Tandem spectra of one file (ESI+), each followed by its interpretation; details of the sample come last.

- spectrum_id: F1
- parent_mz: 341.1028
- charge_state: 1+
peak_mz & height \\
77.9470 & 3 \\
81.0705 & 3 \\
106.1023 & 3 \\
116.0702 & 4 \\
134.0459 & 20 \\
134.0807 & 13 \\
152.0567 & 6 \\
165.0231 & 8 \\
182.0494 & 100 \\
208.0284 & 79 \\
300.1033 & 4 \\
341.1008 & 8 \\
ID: Low-mass fragments fit 134.0807 C5H12NO3+. RT 250 s.

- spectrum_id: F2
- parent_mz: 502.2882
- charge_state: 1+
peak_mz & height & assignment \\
69.0698 & 7 & C5H9+ \\
86.0963 & 65 & C5H12N+ \\
88.0392 & 10 & C3H6NO2+ \\
115.0864 & 20 & C5H11N2O+ \\
132.1017 & 20 & C6H14NO2+ \\
141.1021 & 14 & C7H13N2O+ \\
143.0814 & 19 & C6H11N2O2+ \\
156.1018 & 16 & C8H14NO2+ \\
201.1232 & 100 & C9H17N2O3+ \\
203.1386 & 11 & C9H19N2O3+ \\
229.1179 & 51 & C10H17N2O4+ \\
274.1750 & 13 & C12H24N3O4+ \\
300.1548 & 36 & C13H22N3O5+ \\
371.1923 & 25 & C16H27N4O6+ loss of C6H13NO2 \\
ID: Ion C22H40N5O8+, likely [M+H]+ of C22H39N5O8; structure open. Estimated probability 0.81. RT 250 s.

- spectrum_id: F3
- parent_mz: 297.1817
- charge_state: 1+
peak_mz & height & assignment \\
57.0701 & 3 &  \\
67.0542 & 4 &  \\
69.0698 & 4 & C5H9+ \\
71.0491 & 4 & C4H7O+ \\
71.0855 & 5 & C5H11+ \\
81.0697 & 12 & C6H9+ \\
93.0446 & 7 & C5H5N2+ \\
95.0602 & 5 & C5H7N2+ \\
95.0856 & 3 &  \\
99.0805 & 4 &  \\
121.0397 & 34 & C6H5N2O+ loss of C9H20O3 \\
139.0501 & 100 & C6H7N2O2+ loss of C9H18O2 \\
297.1806 & 68 & C15H25N2O4+ (precursor) \\
ID: Tentative composition C15H25N2O4+. This ion alone may not settle the call. Estimated probability 0.58. RT 251 s.

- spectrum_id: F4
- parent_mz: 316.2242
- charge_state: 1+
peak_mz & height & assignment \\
81.0699 & 9 & C6H9+ \\
86.0963 & 100 & C5H12N+ \\
95.0852 & 5 & C7H11+ \\
121.1012 & 6 & C9H13+ loss of C6H17N3O4 \\
123.1165 & 8 & C9H15+ loss of C6H15N3O4 \\
132.1018 & 7 & C6H14NO2+ loss of C9H16N2O2 \\
139.1122 & 4 &  \\
157.1334 & 52 & C8H17N2O+ loss of C7H13NO3 \\
185.1281 & 33 & C9H17N2O2+ loss of C6H13NO2 \\
ID: Ion C15H30N3O4+, likely [M+H]+ of C15H29N3O4; structure open. Estimated probability 0.80. RT 252 s.

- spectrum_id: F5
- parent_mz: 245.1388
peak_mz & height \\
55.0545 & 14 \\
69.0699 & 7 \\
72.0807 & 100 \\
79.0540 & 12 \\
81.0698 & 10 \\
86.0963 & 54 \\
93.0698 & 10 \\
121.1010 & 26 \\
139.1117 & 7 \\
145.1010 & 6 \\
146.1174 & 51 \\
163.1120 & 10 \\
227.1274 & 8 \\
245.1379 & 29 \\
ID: Low-mass fragments fit 121.1010 C9H13+, 93.0698 C7H9+, 86.0963 C5H12N+, 81.0698 C6H9+, 79.0540 C6H7+, 72.0807 C4H10N+, 69.0699 C5H9+, 55.0545 C4H7+. RT 252 s.

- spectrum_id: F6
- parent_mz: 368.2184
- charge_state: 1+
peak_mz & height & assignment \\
81.0697 & 3 &  \\
96.0807 & 6 & C6H10N+ \\
124.0755 & 22 & C7H10NO+ \\
136.0757 & 33 & C8H10NO+ \\
164.0704 & 90 & C9H10NO2+ \\
182.0811 & 100 & C9H12NO3+ loss of C9H18N2O2 \\
323.1599 & 4 & C16H23N2O5+ loss of C2H7N \\
ID: Tentative composition C18H30N3O5+. This ion alone may not settle the call. Estimated probability 0.71. RT 253 s.

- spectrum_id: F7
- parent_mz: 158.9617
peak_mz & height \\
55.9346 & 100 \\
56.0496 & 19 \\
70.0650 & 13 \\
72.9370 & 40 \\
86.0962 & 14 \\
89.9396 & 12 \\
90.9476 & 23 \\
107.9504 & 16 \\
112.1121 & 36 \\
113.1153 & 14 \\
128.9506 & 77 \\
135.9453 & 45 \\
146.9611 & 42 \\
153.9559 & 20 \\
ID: Likely inorganic or metal-containing ion. Estimated probability 0.80. RT 253 s.

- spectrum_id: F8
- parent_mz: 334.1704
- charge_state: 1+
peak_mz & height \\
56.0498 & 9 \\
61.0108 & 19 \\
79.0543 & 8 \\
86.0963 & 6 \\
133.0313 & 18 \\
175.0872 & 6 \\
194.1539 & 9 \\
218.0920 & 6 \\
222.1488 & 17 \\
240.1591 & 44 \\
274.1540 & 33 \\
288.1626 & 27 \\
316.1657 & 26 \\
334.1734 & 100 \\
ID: Low-mass fragments fit 86.0963 C5H12N+, 79.0543 C6H7+, 56.0498 C3H6N+. RT 253 s.

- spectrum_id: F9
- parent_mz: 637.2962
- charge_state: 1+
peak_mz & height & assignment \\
50.9224 & 4 &  \\
70.0651 & 26 & C4H8N+ \\
72.0806 & 14 & C4H10N+ \\
84.0444 & 8 & C4H6NO+ \\
84.0806 & 20 & C5H10N+ \\
86.0961 & 28 & C5H12N+ \\
110.0713 & 8 & C5H8N3+ \\
120.0808 & 11 & C8H10N+ \\
129.1019 & 18 & C6H13N2O+ \\
249.9980 & 6 &  \\
378.2866 & 7 &  \\
522.2690 & 9 & C23H41KN5O6+ loss of C4H5NO3 \\
637.2950 & 100 & C27H46KN6O9+ (precursor) \\
ID: Ion C27H46KN6O9+, likely [M+K]+ of C27H46N6O9; structure open. Class: Polypeptides. This ion alone may not settle the call. Estimated probability 0.89. RT 255 s.

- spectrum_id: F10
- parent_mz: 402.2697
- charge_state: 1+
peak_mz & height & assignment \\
59.0493 & 100 & C3H7O+ \\
62.0610 & 4 &  \\
72.0806 & 7 &  \\
89.0596 & 67 & C4H9O2+ \\
95.0855 & 5 & C7H11+ \\
103.0754 & 72 & C5H11O2+ \\
124.0759 & 7 &  \\
133.0858 & 36 & C6H13O3+ \\
147.1016 & 26 & C7H15O3+ \\
177.1117 & 15 & C8H17O4+ \\
191.1276 & 9 & C9H19O4+ \\
224.9191 & 5 &  \\
368.8569 & 5 &  \\
385.2430 & 42 & C17H37O9+ loss of NH3 \\
ID: [M+NH4]+ of C17H36O9; best candidate, uncertain: COCCOCCOCCOCCOCCOCCOCCOCCO. Class: Organooxygen compounds. Estimated probability 0.70. RT 256 s.
Chance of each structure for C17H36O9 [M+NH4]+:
- COCCOCCOCCOCCOCCOCCOCCOCCO 0.70
- not listed 0.30

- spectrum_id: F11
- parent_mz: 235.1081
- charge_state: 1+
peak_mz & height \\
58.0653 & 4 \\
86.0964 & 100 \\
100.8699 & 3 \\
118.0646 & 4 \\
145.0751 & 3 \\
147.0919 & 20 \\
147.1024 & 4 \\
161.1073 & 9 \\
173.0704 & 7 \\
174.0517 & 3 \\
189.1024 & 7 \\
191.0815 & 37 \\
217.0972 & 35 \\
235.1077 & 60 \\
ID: Composition C12H15N2O3+; not identified further. This scan alone may not settle the call. RT 257 s.

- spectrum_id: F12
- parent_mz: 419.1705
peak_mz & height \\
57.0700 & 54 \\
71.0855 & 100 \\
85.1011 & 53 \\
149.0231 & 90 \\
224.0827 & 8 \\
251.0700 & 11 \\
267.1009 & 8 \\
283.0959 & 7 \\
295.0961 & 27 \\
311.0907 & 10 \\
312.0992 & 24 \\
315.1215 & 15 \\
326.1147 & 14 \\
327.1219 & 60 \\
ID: Ranked ion formulas (unconfirmed): C23H23N4O4+ 0.16. Low-mass fragments fit 85.1011 C6H13+, 71.0855 C5H11+, 57.0700 C4H9+. RT 257 s.

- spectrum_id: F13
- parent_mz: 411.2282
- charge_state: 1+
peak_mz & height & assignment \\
107.0490 & 31 & C7H7O+ \\
108.0807 & 14 & C7H10N+ \\
120.0809 & 5 & C8H10N+ \\
137.0600 & 4 &  \\
138.0913 & 56 & C8H12NO+ \\
150.0912 & 4 & C9H12NO+ \\
168.1019 & 15 & C9H14NO2+ \\
180.1018 & 100 & C10H14NO2+ \\
260.2937 & 3 &  \\
274.1435 & 47 & C16H20NO3+ loss of C8H11NO \\
305.1854 & 7 & C17H25N2O3+ loss of C7H6O \\
411.2289 & 7 & C24H31N2O4+ (precursor) \\
ID: Ion C24H31N2O4+, likely [M+H]+ of C24H30N2O4; structure open. Estimated probability 0.89. RT 259 s.

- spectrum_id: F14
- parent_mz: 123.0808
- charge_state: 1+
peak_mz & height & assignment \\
67.0541 & 4 & C5H7+ loss of C3H4O \\
79.0178 & 6 & C5H3O+ loss of C3H8 \\
79.0543 & 4 & C6H7+ loss of C2H4O \\
81.0698 & 5 & C6H9+ loss of C2H2O \\
95.0489 & 10 & C6H7O+ loss of C2H4 \\
95.0855 & 8 & C7H11+ loss of CO \\
96.0445 & 6 &  \\
96.1084 & 3 &  \\
106.0735 & 4 &  \\
123.0803 & 100 & C8H11O+ (precursor) \\
ID: Ion C8H11O+, likely [M+H]+ of C8H10O; structure open. Estimated probability 0.81. RT 261 s.
Chance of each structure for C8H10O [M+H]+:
- 4-Ethylphenol, CCc1ccc(O)cc1 0.06
- 2-Phenylethanol, OCCc1ccccc1 0.03
- 2-Ethylphenol, CCc1ccccc1O 0.03
- not listed 0.88

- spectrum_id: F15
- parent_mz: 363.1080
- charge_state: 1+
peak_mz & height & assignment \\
79.0541 & 7 & C6H7+ \\
107.0494 & 10 & C7H7O+ \\
121.0646 & 12 & C8H9O+ \\
125.0595 & 7 & C7H9O2+ \\
133.0283 & 7 & C8H5O2+ \\
135.0441 & 13 & C8H7O2+ \\
137.0591 & 11 & C8H9O2+ \\
149.0596 & 30 & C9H9O2+ \\
151.0389 & 100 & C8H7O3+ \\
167.0700 & 13 & C9H11O3+ loss of C9H8O5 \\
177.0538 & 11 & C10H9O3+ loss of C8H10O5 \\
178.0625 & 28 & C10H10O3+• \\
195.0655 & 7 & C10H11O4+ loss of C8H8O4 \\
196.0723 & 17 & C10H12O4+• \\
ID: Ion C18H19O8+, likely [M+H]+ of C18H18O8; structure open. Estimated probability 0.88. RT 261 s.
Chance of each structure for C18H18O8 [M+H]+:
- COc1cc(C(=O)C(CO)Oc2ccc(C(=O)O)cc2OC)ccc1O (in silico) 0.18
- not listed 0.82

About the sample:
Organism: Mus musculus
MS platform: Q Exactive
Project: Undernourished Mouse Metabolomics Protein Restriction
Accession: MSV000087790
